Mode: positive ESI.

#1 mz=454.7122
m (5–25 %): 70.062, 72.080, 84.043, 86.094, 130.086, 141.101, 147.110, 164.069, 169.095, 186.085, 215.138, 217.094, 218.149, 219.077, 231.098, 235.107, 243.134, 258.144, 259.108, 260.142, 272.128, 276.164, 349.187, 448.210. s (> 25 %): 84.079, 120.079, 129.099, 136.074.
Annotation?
By mass alone: 84.079 C5H10N+, 84.043 C4H6NO+, 72.080 C4H10N+. Often a marker: 84.079 (lysine or pipecolate immonium); isomers are possible. It comes off at 2.8 min.

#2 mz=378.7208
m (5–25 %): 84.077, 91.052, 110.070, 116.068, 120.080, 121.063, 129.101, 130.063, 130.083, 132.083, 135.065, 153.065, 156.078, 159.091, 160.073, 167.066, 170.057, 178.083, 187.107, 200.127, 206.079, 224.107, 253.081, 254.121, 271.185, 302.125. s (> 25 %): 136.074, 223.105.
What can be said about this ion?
By mass alone: 130.063 C9H8N+, 120.080 C8H10N+, 110.070 C5H8N3+. Often a marker: 120.080 (phenylalanine immonium); isomers are possible. It comes off at 2.6 min.

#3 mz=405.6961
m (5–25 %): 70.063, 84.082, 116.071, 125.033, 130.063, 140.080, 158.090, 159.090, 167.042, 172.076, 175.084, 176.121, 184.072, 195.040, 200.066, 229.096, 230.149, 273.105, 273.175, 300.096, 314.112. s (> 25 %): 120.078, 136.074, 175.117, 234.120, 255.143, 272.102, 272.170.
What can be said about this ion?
By mass alone: 159.090 C10H11N2+, 158.090 C6H12N3O2+, 130.063 C9H8N+, 125.033 C5H5N2O2+. Often a marker: 130.063 (indole methylene); isomers are possible. It comes off at 2.6 min.

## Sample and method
Source: Homo sapiens
MS platform: maXis
Preparation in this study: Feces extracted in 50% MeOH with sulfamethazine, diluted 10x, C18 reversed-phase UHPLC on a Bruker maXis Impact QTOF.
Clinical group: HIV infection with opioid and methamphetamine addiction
Treatment: no buffer
Method: C18 RP-UHPLC, Bruker maXis Impact
Material: feces
Extract: 50% methanol
Project: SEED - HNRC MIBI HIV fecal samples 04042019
